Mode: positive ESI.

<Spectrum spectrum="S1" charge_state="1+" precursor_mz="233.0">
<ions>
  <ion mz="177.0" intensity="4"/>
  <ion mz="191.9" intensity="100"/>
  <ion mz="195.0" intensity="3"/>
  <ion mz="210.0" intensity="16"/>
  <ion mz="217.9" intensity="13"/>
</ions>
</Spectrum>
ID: Likely inorganic or metal-containing ion. Estimated probability 0.80. tR 3.7 min. Energy setting: 35.

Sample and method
Listed for the study as a whole: Physcomitrium patens, blank sample
Instrument: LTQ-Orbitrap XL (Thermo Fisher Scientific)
This injection: strain: Gransden; organism: Physcomitrium patens; tissue: gametophore
Data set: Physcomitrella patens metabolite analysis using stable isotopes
